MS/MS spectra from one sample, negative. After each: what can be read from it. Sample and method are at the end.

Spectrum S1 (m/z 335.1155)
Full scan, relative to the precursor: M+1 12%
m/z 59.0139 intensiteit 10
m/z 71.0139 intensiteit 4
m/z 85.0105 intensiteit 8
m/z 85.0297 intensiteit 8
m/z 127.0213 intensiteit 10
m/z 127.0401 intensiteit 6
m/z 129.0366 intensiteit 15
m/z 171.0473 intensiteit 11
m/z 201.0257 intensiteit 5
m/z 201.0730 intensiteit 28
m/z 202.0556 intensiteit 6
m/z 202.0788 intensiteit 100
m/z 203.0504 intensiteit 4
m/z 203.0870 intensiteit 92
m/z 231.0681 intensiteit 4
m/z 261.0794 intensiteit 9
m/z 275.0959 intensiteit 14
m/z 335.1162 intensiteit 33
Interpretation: Fragments with one fitting formula: 127.0401 C6H7O3-, 85.0297 C4H5O2-, 59.0139 C2H3O2-. tR 2.1 min. Collision energy 40.

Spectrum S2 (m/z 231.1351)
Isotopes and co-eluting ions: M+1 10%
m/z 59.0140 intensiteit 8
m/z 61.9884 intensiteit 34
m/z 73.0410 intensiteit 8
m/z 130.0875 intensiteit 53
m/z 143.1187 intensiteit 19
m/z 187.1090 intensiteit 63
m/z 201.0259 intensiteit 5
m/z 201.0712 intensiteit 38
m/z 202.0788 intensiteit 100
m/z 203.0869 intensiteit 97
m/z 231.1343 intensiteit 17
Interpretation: Tentative composition C10H19N2O4-. Much of the strong signal is not assigned to this ion. tR 2.1 min. Collision energy 40.

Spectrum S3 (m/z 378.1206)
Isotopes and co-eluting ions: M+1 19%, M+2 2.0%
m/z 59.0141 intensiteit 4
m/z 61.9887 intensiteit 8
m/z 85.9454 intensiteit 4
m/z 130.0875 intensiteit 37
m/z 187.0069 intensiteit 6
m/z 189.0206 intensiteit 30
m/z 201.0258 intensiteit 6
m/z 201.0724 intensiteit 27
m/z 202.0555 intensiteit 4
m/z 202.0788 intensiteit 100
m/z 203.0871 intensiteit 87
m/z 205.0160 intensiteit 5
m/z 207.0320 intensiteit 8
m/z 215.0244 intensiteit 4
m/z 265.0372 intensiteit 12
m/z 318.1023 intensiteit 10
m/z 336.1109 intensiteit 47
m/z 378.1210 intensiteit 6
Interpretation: Neutral losses: C2H2O to 336.1109. Fragments with one fitting formula: 130.0875 C6H12NO2-. tR 2.1 min. Collision energy 40.

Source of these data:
Instrument: Thermo Orbitrap Exploris 120
Preparation in this study: Colon (25 mg) homogenised in cold 80% methanol, dried, reconstituted; HILIC ( Premier ZHILIC) on Orbitrap Exploris 120, negative ESI, m/z 70-1050, pooled QC runs.
Sample metadata: run type: pooled QC; chromatography: HILIC; Premier ZHILIC column (2.1 × 100 mm, 1.7 μm); material: Colon
Study: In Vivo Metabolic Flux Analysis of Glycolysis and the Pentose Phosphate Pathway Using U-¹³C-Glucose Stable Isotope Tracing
